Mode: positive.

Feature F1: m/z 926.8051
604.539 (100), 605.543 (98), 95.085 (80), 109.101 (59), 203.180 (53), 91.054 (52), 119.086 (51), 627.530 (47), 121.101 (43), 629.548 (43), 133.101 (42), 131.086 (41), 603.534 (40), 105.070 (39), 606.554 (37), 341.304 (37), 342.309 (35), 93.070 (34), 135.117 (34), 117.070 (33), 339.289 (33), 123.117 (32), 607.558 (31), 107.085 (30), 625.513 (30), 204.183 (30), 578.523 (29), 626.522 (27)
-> Tentative composition C59H106NO6+. What was isolated is the M+2 isotope of that ion. Elutes at 27.5 min.

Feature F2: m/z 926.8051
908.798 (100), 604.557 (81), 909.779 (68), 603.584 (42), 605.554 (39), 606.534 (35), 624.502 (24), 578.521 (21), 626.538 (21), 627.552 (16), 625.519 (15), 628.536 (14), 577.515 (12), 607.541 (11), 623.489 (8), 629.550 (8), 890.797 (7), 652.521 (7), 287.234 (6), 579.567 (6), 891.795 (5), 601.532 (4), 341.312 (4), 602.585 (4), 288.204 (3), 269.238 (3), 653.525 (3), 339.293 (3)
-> Tentative composition C59H106NO6+. What was isolated is the M+2 isotope of that ion. Elutes at 27.5 min.

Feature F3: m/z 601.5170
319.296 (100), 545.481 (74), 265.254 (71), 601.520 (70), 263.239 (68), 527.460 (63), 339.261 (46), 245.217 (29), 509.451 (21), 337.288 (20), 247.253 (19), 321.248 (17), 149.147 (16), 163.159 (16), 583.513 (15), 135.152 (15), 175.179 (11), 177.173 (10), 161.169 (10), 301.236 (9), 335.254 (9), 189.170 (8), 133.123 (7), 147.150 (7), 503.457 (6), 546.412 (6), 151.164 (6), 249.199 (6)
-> Tentative composition C39H69O4+. Some main peaks are unassigned, so the spectrum may be mixed. Elutes at 27.6 min.

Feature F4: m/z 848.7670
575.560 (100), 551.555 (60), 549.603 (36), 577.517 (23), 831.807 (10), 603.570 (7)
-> Composition C53H102NO6+; not identified further. A better scan would help confirm this. Elutes at 27.6 min.

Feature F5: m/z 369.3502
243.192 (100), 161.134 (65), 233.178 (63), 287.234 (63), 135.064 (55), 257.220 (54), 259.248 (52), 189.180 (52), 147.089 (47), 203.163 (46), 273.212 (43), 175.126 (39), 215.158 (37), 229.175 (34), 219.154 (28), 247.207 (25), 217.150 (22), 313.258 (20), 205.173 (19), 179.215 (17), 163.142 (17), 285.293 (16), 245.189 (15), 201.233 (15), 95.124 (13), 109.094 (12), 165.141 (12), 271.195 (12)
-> Composition C27H45+; not identified further. A better scan would help confirm this. Some main peaks are unassigned, so the spectrum may be mixed. Elutes at 27.6 min.

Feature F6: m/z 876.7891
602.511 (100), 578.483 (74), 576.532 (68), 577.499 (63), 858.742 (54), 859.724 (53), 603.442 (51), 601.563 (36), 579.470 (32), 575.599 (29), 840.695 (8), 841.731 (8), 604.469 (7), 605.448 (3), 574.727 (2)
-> Tentative composition C55H104NO6+. What was isolated is the M+2 isotope of that ion. Elutes at 27.7 min.

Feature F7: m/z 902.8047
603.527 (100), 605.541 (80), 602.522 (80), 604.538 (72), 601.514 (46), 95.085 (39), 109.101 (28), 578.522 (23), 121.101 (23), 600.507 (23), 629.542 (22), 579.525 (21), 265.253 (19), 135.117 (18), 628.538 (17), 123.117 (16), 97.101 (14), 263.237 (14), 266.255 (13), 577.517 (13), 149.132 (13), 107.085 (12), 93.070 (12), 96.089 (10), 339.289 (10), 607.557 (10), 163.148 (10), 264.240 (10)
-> Composition C57H106NO6+; not identified further. What was isolated is the M+2 isotope of that ion. Elutes at 27.7 min.

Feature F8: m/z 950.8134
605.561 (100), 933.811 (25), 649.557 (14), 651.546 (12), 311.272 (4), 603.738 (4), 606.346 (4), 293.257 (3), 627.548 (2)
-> Composition C61H108NO6+; not identified further. A better scan would help confirm this. Elutes at 27.7 min.

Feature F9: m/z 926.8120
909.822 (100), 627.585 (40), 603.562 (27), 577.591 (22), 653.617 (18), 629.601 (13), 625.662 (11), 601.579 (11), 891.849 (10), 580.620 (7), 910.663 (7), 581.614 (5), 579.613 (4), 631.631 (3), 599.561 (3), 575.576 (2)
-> Composition C59H108NO6+; not identified further. A better scan would help confirm this. Elutes at 27.7 min.

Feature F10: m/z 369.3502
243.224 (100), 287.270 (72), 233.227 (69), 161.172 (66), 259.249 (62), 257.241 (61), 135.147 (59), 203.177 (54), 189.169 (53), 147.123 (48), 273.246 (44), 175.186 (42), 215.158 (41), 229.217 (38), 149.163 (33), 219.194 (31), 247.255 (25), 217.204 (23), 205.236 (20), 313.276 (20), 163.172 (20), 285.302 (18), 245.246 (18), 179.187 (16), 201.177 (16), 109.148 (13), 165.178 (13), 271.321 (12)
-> Tentative composition C27H45+. A better scan would help confirm this. Some main peaks are unassigned, so the spectrum may be mixed. Elutes at 27.7 min.

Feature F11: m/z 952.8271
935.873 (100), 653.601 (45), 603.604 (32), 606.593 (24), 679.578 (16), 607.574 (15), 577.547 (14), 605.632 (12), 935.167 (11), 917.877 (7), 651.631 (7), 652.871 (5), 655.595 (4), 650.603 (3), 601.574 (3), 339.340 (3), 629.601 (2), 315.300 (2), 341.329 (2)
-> Tentative composition C61H110NO6+. A better scan would help confirm this. Elutes at 27.8 min.

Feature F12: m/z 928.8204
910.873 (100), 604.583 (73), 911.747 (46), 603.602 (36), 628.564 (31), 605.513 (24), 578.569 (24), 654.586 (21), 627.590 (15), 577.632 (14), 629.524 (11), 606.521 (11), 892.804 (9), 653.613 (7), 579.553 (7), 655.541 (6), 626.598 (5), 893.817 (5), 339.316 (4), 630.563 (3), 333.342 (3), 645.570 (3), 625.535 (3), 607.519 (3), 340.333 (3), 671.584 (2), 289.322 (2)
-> Composition C59H108NO6+; not identified further. What was isolated is the M+2 isotope of that ion. Elutes at 27.8 min.

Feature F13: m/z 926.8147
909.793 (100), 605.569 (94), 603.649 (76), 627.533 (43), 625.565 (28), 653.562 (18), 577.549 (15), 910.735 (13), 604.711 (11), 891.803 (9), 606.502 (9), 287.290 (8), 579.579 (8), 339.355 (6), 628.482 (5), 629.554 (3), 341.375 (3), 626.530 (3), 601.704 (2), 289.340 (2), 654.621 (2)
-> Composition C59H108NO6+; not identified further. A better scan would help confirm this. Elutes at 27.8 min.

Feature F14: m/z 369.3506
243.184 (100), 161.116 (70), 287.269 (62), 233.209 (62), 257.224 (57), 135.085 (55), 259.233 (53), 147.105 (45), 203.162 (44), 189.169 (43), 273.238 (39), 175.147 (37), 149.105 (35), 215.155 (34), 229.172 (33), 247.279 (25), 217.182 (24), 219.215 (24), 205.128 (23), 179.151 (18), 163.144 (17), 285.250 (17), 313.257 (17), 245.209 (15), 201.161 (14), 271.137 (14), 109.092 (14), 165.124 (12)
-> Tentative composition C27H45+. A better scan would help confirm this. Some main peaks are unassigned, so the spectrum may be mixed. Elutes at 27.9 min.

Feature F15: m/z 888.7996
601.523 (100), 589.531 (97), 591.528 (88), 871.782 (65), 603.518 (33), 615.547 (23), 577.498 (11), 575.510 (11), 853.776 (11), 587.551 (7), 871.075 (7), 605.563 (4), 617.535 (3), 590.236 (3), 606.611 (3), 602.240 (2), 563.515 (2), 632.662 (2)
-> Composition C56H106NO6+; not identified further. Elutes at 27.9 min.

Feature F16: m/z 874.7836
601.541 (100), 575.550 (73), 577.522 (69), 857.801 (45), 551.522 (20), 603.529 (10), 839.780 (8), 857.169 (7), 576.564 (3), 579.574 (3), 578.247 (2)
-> C55H104NO6+; most likely C55H100O6 as [M+NH4]+. No structure assigned. Elutes at 27.9 min.

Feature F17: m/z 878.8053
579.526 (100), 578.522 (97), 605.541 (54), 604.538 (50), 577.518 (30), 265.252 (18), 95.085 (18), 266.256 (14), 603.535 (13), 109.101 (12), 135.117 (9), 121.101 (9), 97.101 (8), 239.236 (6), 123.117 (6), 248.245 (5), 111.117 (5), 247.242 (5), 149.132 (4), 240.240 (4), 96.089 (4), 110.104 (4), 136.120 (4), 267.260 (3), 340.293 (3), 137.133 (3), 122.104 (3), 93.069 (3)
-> Composition C55H106NO6+; not identified further. What was isolated is the M+2 isotope of that ion. Elutes at 27.9 min.

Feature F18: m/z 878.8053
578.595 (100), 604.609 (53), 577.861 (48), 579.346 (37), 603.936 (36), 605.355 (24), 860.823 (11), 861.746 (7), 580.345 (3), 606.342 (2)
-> Tentative composition C55H106NO6+. What was isolated is the M+2 isotope of that ion. Elutes at 27.9 min.

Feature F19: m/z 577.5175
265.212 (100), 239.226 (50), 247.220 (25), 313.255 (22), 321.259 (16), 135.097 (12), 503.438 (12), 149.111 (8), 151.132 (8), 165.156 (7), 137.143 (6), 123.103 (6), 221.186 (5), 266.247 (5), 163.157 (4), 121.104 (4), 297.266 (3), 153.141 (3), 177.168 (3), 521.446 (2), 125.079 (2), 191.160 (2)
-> Tentative composition C37H69O4+. Some main peaks are unassigned, so the spectrum may be mixed. Elutes at 28.0 min.

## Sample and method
Sample origin: Homo sapiens
Study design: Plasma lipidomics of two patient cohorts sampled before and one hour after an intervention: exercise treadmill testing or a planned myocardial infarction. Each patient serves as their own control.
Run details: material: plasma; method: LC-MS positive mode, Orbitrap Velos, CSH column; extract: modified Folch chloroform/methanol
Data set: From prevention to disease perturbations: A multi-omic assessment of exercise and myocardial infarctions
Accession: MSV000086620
